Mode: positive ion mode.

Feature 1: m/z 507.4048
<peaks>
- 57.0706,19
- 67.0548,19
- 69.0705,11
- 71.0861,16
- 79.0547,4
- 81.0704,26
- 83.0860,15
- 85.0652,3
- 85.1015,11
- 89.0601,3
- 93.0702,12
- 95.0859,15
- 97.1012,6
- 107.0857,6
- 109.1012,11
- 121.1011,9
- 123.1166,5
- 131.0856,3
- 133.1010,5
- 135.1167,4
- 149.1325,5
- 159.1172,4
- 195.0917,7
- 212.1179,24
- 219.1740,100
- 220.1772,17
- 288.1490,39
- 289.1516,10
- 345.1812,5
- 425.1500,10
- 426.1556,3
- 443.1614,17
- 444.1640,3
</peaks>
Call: Low-mass fragments fit 149.1325 C11H17+, 133.1010 C10H13+, 121.1011 C9H13+, 109.1012 C8H13+, 107.0857 C8H11+, 97.1012 C7H13+, 95.0859 C7H11+, 93.0702 C7H9+, 85.1015 C6H13+, 83.0860 C6H11+, 81.0704 C6H9+, 71.0861 C5H11+. No formula scored well. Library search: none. Retention 47.2 min.

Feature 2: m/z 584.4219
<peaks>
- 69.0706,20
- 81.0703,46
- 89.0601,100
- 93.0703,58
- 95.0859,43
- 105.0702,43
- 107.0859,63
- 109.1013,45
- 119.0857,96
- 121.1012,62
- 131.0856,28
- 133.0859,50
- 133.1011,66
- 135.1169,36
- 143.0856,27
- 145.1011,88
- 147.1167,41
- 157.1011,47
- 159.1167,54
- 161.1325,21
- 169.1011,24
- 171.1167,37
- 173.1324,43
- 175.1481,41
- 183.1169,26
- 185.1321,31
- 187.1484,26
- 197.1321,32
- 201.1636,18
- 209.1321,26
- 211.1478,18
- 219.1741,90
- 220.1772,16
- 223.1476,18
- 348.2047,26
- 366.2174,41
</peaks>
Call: Low-mass fragments fit 173.1324 C13H17+, 171.1167 C13H15+, 169.1011 C13H13+, 161.1325 C12H17+, 159.1167 C12H15+, 157.1011 C12H13+, 147.1167 C11H15+, 145.1011 C11H13+, 143.0856 C11H11+, 135.1169 C10H15+, 133.1011 C10H13+, 133.0859 C6H13O3+, 131.0856 C10H11+, 121.1012 C9H13+, 119.0857 C9H11+, 109.1013 C8H13+, 107.0859 C8H11+, 105.0702 C8H9+, 95.0859 C7H11+, 93.0703 C7H9+, 89.0601 C4H9O2+, 81.0703 C6H9+. No formula scored well. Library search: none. Retention 47.1 min.

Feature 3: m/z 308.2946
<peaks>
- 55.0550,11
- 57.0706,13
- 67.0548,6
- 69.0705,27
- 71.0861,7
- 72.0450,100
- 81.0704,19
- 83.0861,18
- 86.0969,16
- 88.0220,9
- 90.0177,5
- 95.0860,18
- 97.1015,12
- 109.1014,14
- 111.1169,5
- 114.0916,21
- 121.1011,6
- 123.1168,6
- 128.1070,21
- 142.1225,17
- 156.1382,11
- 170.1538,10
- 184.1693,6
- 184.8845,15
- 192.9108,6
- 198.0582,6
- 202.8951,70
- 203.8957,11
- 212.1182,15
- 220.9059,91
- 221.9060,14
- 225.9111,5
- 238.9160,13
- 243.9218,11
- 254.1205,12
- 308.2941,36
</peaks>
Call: Tentatively the lipid FA 18:2 amide of dimethylamine (C20H37NO, [M+H]+). Confidence 0.51. Retention 47.3 min.
Peak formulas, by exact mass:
  308.2941 precursor
  184.1693 C11H22NO+
  170.1538 C10H20NO+
  156.1382 C9H18NO+
  142.1225 C8H16NO+
  128.1070 C7H14NO+
  123.1168 C9H15+
  121.1011 C9H13+
  114.0916 C6H12NO+
  111.1169 C8H15+
  109.1014 C8H13+
  97.1015 C7H13+
  95.0860 C7H11+
  86.0969 C5H12N+
  83.0861 C6H11+
  81.0704 C6H9+
  72.0450 C3H6NO+
  71.0861 C5H11+
  69.0705 C5H9+
  67.0548 C5H7+
  57.0706 C4H9+
  55.0550 C4H7+

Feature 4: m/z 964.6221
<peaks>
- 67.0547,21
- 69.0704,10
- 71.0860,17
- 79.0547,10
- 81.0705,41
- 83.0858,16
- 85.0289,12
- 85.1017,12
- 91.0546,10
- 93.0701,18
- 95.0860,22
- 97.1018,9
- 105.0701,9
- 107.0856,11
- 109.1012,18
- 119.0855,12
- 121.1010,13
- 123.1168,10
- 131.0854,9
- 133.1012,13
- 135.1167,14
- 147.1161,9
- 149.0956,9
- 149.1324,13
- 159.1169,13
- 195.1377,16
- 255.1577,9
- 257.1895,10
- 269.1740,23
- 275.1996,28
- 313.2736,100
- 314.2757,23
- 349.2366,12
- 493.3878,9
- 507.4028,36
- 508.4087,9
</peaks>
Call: Low-mass fragments fit 159.1169 C12H15+, 149.1324 C11H17+, 135.1167 C10H15+, 133.1012 C10H13+, 131.0854 C10H11+, 123.1168 C9H15+, 121.1010 C9H13+, 119.0855 C9H11+, 109.1012 C8H13+, 107.0856 C8H11+, 105.0701 C8H9+, 95.0860 C7H11+, 93.0701 C7H9+, 91.0546 C7H7+, 85.1017 C6H13+, 85.0289 C4H5O2+, 83.0858 C6H11+, 79.0547 C6H7+, 71.0860 C5H11+, 69.0704 C5H9+, 67.0547 C5H7+. No formula scored well. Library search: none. Retention 47.2 min.

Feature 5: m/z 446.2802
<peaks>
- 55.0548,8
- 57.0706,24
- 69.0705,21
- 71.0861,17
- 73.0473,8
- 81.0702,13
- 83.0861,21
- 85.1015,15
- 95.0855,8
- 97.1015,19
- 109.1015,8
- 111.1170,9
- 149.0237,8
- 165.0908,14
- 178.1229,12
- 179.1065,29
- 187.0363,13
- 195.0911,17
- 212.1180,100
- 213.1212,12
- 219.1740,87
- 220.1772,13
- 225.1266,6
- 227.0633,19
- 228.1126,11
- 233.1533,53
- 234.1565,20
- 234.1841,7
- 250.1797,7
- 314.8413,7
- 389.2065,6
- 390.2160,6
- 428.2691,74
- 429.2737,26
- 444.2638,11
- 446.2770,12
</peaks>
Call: Formula candidates: C28H36N3O2+, score 0.88. Top candidate: [M+H]+ of C28H35N3O2. If C28H36N3O2+: fragment formulas: 428.2691 C28H34N3O+, 250.1797 C15H24NO2+, 233.1533 C15H21O2+, 228.1126 C13H14N3O+, 219.1740 C15H23O+, 212.1180 C13H14N3+, 195.0911 C13H11N2+, 179.1065 C11H15O2+, 178.1229 C11H16NO+, 165.0908 C10H13O2+, 111.1170 C8H15+, 109.1015 C8H13+, 97.1015 C7H13+, 95.0855 C7H11+, 85.1015 C6H13+, 83.0861 C6H11+, 81.0702 C6H9+, 71.0861 C5H11+, 69.0705 C5H9+, 57.0706 C4H9+, 55.0548 C4H7+. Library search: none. Retention 47.3 min.

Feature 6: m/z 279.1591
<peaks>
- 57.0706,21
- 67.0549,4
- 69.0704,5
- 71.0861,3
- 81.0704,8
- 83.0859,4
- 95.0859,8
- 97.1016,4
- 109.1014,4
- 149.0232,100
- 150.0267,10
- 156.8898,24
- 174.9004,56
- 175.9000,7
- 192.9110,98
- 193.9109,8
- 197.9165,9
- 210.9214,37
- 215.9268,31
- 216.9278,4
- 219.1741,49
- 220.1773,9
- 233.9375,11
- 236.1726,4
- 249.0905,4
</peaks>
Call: Ion C16H23O4+, likely [M+H]+ of C16H22O4; structure open. Much of the strong signal is not assigned to this ion. Retention 47.3 min.

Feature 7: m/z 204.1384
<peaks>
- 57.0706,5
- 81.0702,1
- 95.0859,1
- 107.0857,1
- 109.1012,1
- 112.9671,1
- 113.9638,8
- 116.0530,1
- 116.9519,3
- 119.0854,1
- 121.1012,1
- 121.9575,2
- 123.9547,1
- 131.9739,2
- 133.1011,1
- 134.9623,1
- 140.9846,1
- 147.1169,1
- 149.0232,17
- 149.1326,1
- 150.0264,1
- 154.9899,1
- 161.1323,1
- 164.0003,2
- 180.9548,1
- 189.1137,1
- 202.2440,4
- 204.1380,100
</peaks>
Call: Ion formula probably C13H18NO+. Retention 47.3 min.

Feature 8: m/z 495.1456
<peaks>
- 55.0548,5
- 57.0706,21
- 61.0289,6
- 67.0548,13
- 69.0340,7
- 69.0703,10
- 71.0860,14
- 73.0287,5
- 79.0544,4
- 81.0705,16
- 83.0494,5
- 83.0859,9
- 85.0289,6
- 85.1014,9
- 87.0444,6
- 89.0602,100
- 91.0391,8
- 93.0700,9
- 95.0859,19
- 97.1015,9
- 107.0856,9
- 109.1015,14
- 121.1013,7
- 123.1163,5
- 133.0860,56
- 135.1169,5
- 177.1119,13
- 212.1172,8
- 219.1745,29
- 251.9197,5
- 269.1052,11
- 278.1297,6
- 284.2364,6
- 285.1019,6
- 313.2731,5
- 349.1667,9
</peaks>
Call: Formula candidates: C18H27N2O14+, score 0.79. Top candidate: [M+H]+ of C18H26N2O14. If C18H27N2O14+: main product ions: 219.1745 C15H23O+, 177.1119 C8H17O4+, 135.1169 C10H15+, 133.0860 C6H13O3+, 123.1163 C9H15+, 121.1013 C9H13+, 109.1015 C8H13+, 107.0856 C8H11+, 97.1015 C7H13+, 95.0859 C7H11+, 93.0700 C7H9+, 91.0391 C3H7O3+, 89.0602 C4H9O2+, 87.0444 C4H7O2+, 85.1014 C6H13+, 85.0289 C4H5O2+, 83.0859 C6H11+, 83.0494 C5H7O+, 81.0705 C6H9+, 79.0544 C6H7+, 73.0287 C3H5O2+, 71.0860 C5H11+, 69.0703 C5H9+, 69.0340 C4H5O+, 67.0548 C5H7+, 61.0289 C2H5O2+, 57.0706 C4H9+, 55.0548 C4H7+. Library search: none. Retention 47.1 min.

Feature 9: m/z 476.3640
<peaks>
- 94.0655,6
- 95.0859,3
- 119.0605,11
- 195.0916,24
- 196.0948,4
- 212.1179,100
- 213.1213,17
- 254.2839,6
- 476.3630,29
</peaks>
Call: Ion formula probably C31H46N3O+. Confidence 0.58. Retention 47.3 min.
Peak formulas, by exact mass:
  476.3630 precursor
  254.2839 C17H36N+
  212.1179 C13H14N3+
  195.0916 C13H11N2+
  119.0605 C7H7N2+
  94.0655 C6H8N+

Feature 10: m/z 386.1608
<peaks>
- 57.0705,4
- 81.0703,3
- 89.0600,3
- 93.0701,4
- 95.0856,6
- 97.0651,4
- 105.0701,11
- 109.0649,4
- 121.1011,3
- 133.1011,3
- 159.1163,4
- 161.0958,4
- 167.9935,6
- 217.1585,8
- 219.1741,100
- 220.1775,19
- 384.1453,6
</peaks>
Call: Ion formula probably C22H28NOS2+. Confidence 0.78. Retention 47.1 min.
Peak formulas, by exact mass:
  219.1741 C15H23O+
  217.1585 C15H21O+
  167.9935 C7H6NS2+
  159.1163 C12H15+
  105.0701 C8H9+
  95.0856 C7H11+
  57.0705 C4H9+

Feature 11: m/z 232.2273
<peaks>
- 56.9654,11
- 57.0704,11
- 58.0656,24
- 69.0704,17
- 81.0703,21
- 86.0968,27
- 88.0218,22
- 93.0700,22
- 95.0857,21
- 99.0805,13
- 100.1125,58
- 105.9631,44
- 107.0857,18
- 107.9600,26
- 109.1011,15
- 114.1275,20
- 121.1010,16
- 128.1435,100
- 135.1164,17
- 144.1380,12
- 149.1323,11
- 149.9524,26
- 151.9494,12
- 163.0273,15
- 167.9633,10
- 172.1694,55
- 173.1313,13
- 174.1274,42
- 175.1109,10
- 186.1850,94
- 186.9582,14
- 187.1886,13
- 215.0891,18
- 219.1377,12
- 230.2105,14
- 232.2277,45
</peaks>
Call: Ion formula probably C13H30NO2+. Confidence 0.79. Retention 47.3 min.
Peak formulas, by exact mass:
  232.2277 precursor
  186.1850 C11H24NO+ (C2H6O lost)
  172.1694 C10H22NO+ (C3H8O lost)
  144.1380 C8H18NO+ (C5H12O lost)
  128.1435 C8H18N+
  121.1010 C9H13+
  114.1275 C7H16N+
  109.1011 C8H13+
  107.0857 C8H11+
  100.1125 C6H14N+
  99.0805 C6H11O+
  95.0857 C7H11+
  93.0700 C7H9+
  86.0968 C5H12N+
  81.0703 C6H9+
  69.0704 C5H9+
  58.0656 C3H8N+
  57.0704 C4H9+

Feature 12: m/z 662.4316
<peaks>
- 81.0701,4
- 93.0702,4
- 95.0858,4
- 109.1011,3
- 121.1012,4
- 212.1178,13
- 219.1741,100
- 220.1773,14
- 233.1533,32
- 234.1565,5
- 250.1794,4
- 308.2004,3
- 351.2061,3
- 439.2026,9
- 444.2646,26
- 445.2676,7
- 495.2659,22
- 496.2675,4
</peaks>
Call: Ion formula probably C30H64NO14+. This spectrum alone may not be enough to confirm it. Confidence 0.64. Retention 47.3 min.
Peak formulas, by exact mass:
  233.1533 C15H21O2+
  219.1741 C15H23O+
  95.0858 C7H11+
  81.0701 C6H9+
Ranked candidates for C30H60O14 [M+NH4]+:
  C=CCOCCOCCOCCOCCOCCOCCOCCOCCOCCOCCOCCOCCOCCOC 0.10
  other 0.90

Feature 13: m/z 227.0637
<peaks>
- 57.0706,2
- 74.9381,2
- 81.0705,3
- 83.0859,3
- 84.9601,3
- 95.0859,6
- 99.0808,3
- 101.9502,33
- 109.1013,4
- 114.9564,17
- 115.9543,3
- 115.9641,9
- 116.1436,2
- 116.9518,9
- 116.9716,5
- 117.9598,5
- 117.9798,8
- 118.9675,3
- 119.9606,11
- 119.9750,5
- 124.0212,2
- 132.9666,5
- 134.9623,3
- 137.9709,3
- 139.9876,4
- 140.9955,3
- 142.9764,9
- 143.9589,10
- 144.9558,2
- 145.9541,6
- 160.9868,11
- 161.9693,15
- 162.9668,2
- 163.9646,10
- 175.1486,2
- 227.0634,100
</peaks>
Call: No formula scored well. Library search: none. Retention 47.4 min.

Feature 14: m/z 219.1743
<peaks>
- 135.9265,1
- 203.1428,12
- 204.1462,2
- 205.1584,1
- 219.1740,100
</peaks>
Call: Ion C15H23O+, likely [M+H]+ of C15H22O; structure open. Confidence 0.78. Retention 47.3 min.
Peak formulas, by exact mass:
  219.1740 precursor
  205.1584 C14H21O+ (CH2 lost)
  203.1428 C14H19O+ (CH4 lost)
Ranked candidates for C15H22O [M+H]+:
  3,4,4a,8,8-pentamethyl-6,7-dihydro-5H-naphthalen-2-one, CC1=C(C)C2(C)CCCC(C)(C)C2=CC1=O 0.09
  2,2,3,4,5,6,7-heptamethyl-4H-1-benzofuran, CC1=C2OC(C)(C)C(C)=C2C(C)C(C)=C1C 0.05
  other 0.86

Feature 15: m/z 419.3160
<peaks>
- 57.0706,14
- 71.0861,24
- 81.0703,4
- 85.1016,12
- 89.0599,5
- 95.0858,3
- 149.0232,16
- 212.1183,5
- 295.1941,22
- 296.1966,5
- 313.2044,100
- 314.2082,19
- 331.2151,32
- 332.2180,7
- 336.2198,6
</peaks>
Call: Low-mass fragments fit 149.0232 C8H5O3+, 85.1016 C6H13+. No formula scored well. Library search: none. Retention 47.3 min.

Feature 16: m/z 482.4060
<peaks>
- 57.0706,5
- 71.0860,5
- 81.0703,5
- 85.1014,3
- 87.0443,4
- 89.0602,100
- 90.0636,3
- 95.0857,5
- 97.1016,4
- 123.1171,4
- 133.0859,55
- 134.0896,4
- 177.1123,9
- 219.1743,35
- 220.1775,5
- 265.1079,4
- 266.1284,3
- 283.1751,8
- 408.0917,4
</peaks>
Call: Low-mass fragments fit 133.0859 C6H13O3+, 89.0602 C4H9O2+. No formula scored well. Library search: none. Retention 47.1 min.

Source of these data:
Organism: Nelumbo nucifera
Mass spectrometer: Q Exactive
Study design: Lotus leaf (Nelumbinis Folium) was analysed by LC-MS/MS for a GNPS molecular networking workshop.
Run details: method: Q Exactive; material: leaf
Data set: Workshop molecular network
